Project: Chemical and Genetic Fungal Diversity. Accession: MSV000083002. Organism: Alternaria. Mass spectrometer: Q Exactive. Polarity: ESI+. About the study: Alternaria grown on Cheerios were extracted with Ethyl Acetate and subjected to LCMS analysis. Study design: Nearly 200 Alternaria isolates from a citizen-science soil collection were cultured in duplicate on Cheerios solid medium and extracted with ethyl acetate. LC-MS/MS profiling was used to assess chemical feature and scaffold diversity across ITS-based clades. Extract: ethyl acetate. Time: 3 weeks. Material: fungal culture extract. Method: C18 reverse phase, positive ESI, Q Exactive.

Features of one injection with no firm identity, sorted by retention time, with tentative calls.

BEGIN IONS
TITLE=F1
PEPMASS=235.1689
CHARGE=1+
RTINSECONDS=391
57.070 13 C4H9+
123.044 1 C7H7O2+
179.106 20 C11H15O2+ (loss of C4H8)
180.110 1
217.086 1
235.169 100 C15H23O2+ precursor
END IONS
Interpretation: Likely 3,5-Ditert-butyl-4-hydroxybenzaldehyde, CC(C)(C)c1cc(C=O)cc(C(C)(C)C)c1O (C15H22O2, [M+H]+).
Candidates for C15H22O2 [M+H]+, with the chance of each: 3,5-Ditert-butyl-4-hydroxybenzaldehyde, CC(C)(C)c1cc(C=O)cc(C(C)(C)C)c1O 0.88 | 3,5-Di-tert-butylsalicylaldehyde, CC(C)(C)c1cc(C=O)c(O)c(C(C)(C)C)c1 0.06 | none of these 0.06

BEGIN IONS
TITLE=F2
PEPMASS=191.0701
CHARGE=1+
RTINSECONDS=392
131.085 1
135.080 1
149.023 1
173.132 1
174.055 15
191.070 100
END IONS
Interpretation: Probably not a sample metabolite as such: calcium adduct ion, CaC5H15N2O3+.

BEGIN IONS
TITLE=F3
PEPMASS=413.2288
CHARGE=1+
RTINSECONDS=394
163.036 13 C7H8NaO3+
273.182 57 C16H26NaO2+
274.185 7
413.229 100 C23H34NaO5+ precursor
END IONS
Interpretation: [M+Na]+ of C23H34O5; a weak lead is Tricycloalternarene D, CC(=O)COC(C)CCCC(C)C1=CCC2(C)OC3=C(CC12)C(=O)C(O)CC3 or something close to it.
Candidates for C23H34O5 [M+Na]+, with the chance of each: Tricycloalternarene D, CC(=O)COC(C)CCCC(C)C1=CCC2(C)OC3=C(CC12)C(=O)C(O)CC3 0.42 | CC(=O)OCC(C)CCCC(C)C1=CCC2(C)OC3=C(CC12)C(=O)C(O)CC3 0.10 | none of these 0.48

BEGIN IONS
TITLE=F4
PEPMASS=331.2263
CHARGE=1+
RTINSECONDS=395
81.070 41 C6H9+
95.049 42 C6H7O+
95.085 43 C7H11+
109.101 84 C8H13+
123.044 44 C7H7O2+
141.054 44 C7H9O3+
191.179 39 C14H23+
295.205 47 C21H27O+ (loss of 2 H2O)
313.216 81 C21H29O2+ (loss of H2O)
331.226 100 C21H31O3+ precursor
END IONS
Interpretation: Ion C21H31O3+, likely [M+H]+ of C21H30O3; structure open. Class: Prenol lipids.

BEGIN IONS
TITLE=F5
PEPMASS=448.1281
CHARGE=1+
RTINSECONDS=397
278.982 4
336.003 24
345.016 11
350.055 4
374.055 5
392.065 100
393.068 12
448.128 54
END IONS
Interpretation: Likely metal adduct ion.

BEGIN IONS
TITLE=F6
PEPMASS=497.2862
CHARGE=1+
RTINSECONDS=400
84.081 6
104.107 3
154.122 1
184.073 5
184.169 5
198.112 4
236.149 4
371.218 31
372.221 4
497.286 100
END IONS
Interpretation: Small ions: 104.107 C5H14NO+, 84.081 C5H10N+.

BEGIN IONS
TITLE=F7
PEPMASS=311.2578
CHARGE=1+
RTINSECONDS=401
67.054 49 C5H7+
71.085 83 C5H11+
81.070 81 C6H9+
85.101 39 C6H13+
95.085 75 C7H11+
99.080 93 C6H11O+
109.101 41 C8H13+
113.096 53 C7H13O+
147.117 47 C11H15+
279.231 100 C18H31O2+ (loss of CH4O)
END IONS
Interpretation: A weak lead: FA 18:2;O methyl ester, C19H34O3, [M+H]+.

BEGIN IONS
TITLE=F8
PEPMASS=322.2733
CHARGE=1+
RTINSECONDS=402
62.060 100 C2H8NO+
67.054 6 C5H7+
81.070 10 C6H9+
93.070 6 C7H9+
95.085 10 C7H11+
107.085 5 C8H11+
121.101 6
243.210 5 C18H27+ (loss of C2H9NO2)
261.221 6 C18H29O+ (loss of C2H7NO)
322.274 21 C20H36NO2+ precursor
END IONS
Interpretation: A weak lead: NAE 18:3, C20H35NO2, [M+H]+.

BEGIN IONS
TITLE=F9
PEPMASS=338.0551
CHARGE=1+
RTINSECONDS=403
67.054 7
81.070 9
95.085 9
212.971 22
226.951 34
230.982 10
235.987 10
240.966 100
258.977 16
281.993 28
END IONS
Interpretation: Likely inorganic or metal-containing ion. This scan alone may not settle the call.

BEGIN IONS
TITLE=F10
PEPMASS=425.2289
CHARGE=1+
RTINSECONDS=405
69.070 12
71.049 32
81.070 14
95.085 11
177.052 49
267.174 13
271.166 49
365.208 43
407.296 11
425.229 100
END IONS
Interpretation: Neutral losses: C2H4O2 to 365.208. Small ions: 95.085 C7H11+, 81.070 C6H9+, 71.049 C4H7O+, 69.070 C5H9+. Tentative formulas, best first: C24H34NaO5+ 0.10.

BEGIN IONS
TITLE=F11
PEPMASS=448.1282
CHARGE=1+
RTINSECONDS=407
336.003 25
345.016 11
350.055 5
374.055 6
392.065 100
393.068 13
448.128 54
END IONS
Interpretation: Likely metal adduct ion.

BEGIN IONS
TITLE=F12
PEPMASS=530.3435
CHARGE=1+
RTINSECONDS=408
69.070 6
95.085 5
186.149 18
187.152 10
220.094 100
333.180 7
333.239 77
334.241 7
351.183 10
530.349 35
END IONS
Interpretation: Small ions: 95.085 C7H11+, 69.070 C5H9+.

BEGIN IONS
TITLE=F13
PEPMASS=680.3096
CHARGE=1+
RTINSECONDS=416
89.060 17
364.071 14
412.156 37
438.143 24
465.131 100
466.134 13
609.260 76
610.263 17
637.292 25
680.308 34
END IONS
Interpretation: Small ions: 89.060 C4H9O2+.

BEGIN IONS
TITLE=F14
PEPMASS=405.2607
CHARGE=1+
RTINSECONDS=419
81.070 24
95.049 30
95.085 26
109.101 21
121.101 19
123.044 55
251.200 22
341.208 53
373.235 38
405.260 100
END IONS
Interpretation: Neutral losses: CH4O to 373.235. Small ions: 123.044 C7H7O2+, 109.101 C8H13+, 95.085 C7H11+, 95.049 C6H7O+, 81.070 C6H9+.

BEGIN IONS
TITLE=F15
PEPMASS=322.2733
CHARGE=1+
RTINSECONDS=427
62.060 100 C2H8NO+
67.054 9 C5H7+
81.070 15 C6H9+
93.070 8 C7H9+
95.085 16 C7H11+
107.085 7 C8H11+
109.101 8 C8H13+
121.101 9
261.221 9 C18H29O+ (loss of C2H7NO)
322.272 23 C20H36NO2+ precursor
END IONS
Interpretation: A weak lead: NAE 18:3, C20H35NO2, [M+H]+.
